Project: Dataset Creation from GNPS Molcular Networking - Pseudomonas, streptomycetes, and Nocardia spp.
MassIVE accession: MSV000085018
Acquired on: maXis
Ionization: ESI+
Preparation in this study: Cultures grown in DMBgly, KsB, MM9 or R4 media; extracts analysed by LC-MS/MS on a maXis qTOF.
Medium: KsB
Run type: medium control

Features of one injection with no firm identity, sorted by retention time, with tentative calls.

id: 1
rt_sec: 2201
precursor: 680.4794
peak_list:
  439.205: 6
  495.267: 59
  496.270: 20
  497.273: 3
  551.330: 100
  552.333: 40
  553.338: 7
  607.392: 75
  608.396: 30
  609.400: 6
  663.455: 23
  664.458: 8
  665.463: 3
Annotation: Likely Tris(2,4-di-tert-butylphenyl)phosphate, CC(C)(C)c1ccc(OP(=O)(Oc2ccc(C(C)(C)C)cc2C(C)(C)C)Oc2ccc(C(C)(C)C)cc2C(C)(C)C)c(C(C)(C)C)c1 (C42H63O4P, [M+NH4]+). Class: Organic phosphoric acids and derivatives. (p = 0.80).
Chance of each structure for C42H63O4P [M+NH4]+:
- Tris(2,4-di-tert-butylphenyl)phosphate, CC(C)(C)c1ccc(OP(=O)(Oc2ccc(C(C)(C)C)cc2C(C)(C)C)Oc2ccc(C(C)(C)C)cc2C(C)(C)C)c(C(C)(C)C)c1 (80%)
- something else (20%)
Annotated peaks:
- 663.455: C42H64O4P+
- 607.392: C38H56O4P+
- 551.330: C34H48O4P+
- 495.267: C30H40O4P+
- 439.205: C26H32O4P+

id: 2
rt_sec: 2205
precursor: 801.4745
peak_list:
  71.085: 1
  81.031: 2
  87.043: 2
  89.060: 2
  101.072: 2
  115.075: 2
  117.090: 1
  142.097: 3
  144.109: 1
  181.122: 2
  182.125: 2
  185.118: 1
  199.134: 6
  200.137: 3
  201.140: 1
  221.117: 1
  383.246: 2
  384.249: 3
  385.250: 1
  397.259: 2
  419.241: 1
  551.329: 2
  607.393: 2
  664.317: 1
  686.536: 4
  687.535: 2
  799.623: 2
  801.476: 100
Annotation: The ion is C43H70NaO12+. Another ion of the same compound would help confirm this.

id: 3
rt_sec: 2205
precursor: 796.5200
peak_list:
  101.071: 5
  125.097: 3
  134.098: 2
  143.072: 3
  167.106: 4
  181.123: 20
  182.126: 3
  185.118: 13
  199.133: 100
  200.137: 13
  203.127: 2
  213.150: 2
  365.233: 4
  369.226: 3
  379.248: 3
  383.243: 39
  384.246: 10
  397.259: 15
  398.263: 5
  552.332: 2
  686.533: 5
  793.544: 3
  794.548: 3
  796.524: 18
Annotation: [M+NH4]+ of C43H70O12; a weak lead is CCC1CC2CCC(O2)C(C)C(=O)OC(C)CC2CCC(O2)C(C)C(=O)OC(C(C)C)CC2CCC(O2)C(C)C(=O)OC(C)CC2CCC(O2)C(C)C(=O)O1 or something close to it. Class: Macrolides and analogues. (p = 0.52).
Chance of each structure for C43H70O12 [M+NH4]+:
- Trinactin, CCC1CC2CCC(O2)C(C)C(=O)OC(CC)CC2CCC(O2)C(C)C(=O)OC(CC)CC2CCC(O2)C(C)C(=O)OC(C)CC2CCC(O2)C(C)C(=O)O1 (30%)
- CCC1CC2CCC(O2)C(C)C(=O)OC(C)CC2CCC(O2)C(C)C(=O)OC(C(C)C)CC2CCC(O2)C(C)C(=O)OC(C)CC2CCC(O2)C(C)C(=O)O1 (30%)
- something else (40%)
Annotated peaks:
- 796.524: C43H74NO12+ (precursor)
- 397.259: C22H37O6+
- 383.243: C21H35O6+
- 199.133: C11H19O3+
- 185.118: C10H17O3+
- 181.123: C11H17O2+

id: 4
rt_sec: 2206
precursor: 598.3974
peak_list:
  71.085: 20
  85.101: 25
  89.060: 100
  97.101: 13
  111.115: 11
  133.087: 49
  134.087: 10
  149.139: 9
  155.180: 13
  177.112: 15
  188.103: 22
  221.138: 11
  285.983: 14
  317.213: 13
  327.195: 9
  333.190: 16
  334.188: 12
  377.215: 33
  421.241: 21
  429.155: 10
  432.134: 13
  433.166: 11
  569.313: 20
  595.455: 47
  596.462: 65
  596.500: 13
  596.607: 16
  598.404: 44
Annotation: By mass alone: 155.180 C11H23+, 89.060 C4H9O2+, 85.101 C6H13+, 71.085 C5H11+.

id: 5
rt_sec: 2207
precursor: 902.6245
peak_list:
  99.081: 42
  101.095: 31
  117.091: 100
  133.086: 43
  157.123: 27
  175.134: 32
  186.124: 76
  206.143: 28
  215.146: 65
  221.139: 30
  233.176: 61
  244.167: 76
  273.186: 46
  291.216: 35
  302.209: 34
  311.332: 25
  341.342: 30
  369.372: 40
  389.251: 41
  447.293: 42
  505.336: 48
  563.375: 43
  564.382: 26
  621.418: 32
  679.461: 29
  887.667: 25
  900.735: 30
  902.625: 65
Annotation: By mass alone: 157.123 C9H17O2+, 99.081 C6H11O+.

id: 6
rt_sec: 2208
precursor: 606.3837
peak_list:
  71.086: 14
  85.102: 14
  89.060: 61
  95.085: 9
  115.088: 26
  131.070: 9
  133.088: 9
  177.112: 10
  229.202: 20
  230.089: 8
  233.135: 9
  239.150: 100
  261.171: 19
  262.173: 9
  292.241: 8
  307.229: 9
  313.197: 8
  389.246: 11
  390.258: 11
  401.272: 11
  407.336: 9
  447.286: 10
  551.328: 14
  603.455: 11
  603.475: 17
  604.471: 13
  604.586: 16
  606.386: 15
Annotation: By mass alone: 95.085 C7H11+, 89.060 C4H9O2+, 85.102 C6H13+.

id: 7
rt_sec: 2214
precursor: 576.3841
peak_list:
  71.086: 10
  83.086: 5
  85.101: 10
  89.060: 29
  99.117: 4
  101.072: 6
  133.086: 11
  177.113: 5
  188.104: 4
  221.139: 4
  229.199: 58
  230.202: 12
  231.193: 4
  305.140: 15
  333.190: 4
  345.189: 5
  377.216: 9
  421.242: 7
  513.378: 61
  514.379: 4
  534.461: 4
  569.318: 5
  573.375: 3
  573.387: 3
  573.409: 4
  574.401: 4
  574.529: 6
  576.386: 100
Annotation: By mass alone: 133.086 C6H13O3+, 101.072 C4H9N2O+, 99.117 C7H15+, 89.060 C4H9O2+, 85.101 C6H13+, 83.086 C6H11+, 71.086 C5H11+.

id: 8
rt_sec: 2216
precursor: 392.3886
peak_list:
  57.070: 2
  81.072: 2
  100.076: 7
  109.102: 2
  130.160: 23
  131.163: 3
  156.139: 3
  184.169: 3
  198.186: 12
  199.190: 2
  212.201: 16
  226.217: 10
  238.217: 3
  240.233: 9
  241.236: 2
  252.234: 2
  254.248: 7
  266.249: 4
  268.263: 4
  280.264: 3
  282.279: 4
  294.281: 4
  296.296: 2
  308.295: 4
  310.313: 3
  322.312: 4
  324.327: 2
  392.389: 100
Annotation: [M+H]+ of C26H49NO; a weak lead is N-octyloctadeca-9,12-dienamide, CCCCCC=CCC=CCCCCCCCC(=O)NCCCCCCCC or something close to it. Class: Fatty Acyls. (p = 0.51).
Chance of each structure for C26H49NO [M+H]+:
- N-octyloctadeca-9,12-dienamide, CCCCCC=CCC=CCCCCCCCC(=O)NCCCCCCCC (22%)
- N,N-dibutyloctadeca-9,12-dienamide, CCCCCC=CCC=CCCCCCCCC(=O)N(CCCC)CCCC (20%)
- something else (58%)
Annotated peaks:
- 392.389: C26H50NO+ (precursor)
- 324.327: C21H42NO+
- 322.312: C21H40NO+
- 308.295: C20H38NO+
- 296.296: C19H38NO+
- 294.281: C19H36NO+
- 282.279: C18H36NO+
- 280.264: C18H34NO+
- 266.249: C17H32NO+
- 254.248: C16H32NO+
- 240.233: C15H30NO+
- 238.217: C15H28NO+
- 226.217: C14H28NO+
- 212.201: C13H26NO+
- 198.186: C12H24NO+
- 156.139: C9H18NO+
- 130.160: C8H20N+
- 109.102: C8H13+
- 100.076: C5H10NO+
- 57.070: C4H9+

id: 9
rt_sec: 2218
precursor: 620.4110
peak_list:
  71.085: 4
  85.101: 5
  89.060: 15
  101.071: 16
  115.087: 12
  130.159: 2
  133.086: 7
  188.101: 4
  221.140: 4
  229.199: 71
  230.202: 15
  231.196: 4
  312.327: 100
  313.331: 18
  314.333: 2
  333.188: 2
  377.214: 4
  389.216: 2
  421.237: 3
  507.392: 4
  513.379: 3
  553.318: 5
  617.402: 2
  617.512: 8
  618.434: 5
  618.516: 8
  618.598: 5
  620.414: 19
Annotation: By mass alone: 133.086 C6H13O3+, 115.087 C5H11N2O+, 101.071 C4H9N2O+, 89.060 C4H9O2+.

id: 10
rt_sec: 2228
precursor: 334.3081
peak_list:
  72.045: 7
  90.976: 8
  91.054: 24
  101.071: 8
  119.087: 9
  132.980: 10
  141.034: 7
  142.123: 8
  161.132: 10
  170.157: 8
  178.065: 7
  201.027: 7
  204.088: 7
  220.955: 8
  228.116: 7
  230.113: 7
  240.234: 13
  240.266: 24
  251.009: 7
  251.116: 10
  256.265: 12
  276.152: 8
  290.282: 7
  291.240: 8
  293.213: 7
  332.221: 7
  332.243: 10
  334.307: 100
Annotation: By mass alone: 142.123 C8H16NO+, 101.071 C4H9N2O+, 91.054 C7H7+, 72.045 C3H6NO+.

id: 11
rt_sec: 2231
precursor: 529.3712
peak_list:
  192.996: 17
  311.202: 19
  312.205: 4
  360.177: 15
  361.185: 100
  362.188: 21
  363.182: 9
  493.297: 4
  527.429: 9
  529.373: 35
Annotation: Ion C28H58NaO3S2+, likely [M+Na]+ of C28H58O3S2; structure open. (p = 0.81).
Chance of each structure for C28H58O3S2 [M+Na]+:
- CCCCCCCCCCCCS(=O)CCOCCS(=O)CCCCCCCCCCCC (in silico) (21%)
- something else (79%)
Annotated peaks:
- 529.373: C28H58NaO3S2+ (precursor)
- 361.185: C16H34NaO3S2+
- 311.202: C16H32NaO2S+

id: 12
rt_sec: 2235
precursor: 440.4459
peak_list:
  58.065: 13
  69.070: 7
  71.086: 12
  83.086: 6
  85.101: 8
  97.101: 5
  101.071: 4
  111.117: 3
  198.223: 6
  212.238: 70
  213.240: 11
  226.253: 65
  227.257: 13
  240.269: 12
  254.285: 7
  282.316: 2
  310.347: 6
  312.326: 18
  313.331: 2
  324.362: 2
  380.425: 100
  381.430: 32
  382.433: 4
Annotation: Ion C28H58NO2+, likely [M+H]+ of C28H57NO2; structure open. (p = 0.90).
Annotated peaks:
- 380.425: C26H54N+
- 312.326: C20H42NO+
- 310.347: C21H44N+
- 254.285: C17H36N+
- 240.269: C16H34N+
- 226.253: C15H32N+
- 212.238: C14H30N+
- 198.223: C13H28N+
- 97.101: C7H13+
- 85.101: C6H13+
- 83.086: C6H11+
- 71.086: C5H11+
- 69.070: C5H9+
- 58.065: C3H8N+

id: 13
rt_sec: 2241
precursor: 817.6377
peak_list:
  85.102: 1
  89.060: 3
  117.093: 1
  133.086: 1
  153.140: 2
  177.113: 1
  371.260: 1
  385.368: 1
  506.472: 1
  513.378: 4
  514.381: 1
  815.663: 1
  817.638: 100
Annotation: By mass alone: 153.140 C9H17N2+, 133.086 C6H13O3+, 89.060 C4H9O2+, 85.102 C6H13+.

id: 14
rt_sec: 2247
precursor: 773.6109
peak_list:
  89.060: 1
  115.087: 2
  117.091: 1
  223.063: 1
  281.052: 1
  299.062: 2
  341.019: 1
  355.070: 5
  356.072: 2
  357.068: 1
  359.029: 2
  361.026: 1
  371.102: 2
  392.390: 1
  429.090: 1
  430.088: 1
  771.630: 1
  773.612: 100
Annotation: By mass alone: 115.087 C5H11N2O+, 89.060 C4H9O2+.

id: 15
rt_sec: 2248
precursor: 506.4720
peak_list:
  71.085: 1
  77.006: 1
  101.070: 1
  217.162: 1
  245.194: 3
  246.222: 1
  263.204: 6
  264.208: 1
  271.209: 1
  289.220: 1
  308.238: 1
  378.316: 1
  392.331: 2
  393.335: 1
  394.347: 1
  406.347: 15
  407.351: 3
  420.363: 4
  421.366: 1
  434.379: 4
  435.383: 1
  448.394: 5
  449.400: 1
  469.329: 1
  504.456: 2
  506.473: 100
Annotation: Ion C36H60N+, likely [M+H]+ of C36H59N; structure open. (p = 0.77).
Annotated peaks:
- 506.473: C36H60N+ (precursor)
- 448.394: C32H50N+
- 434.379: C31H48N+
- 420.363: C30H46N+
- 406.347: C29H44N+
- 392.331: C28H42N+
- 378.316: C27H40N+
- 308.238: C22H30N+
- 71.085: C5H11+
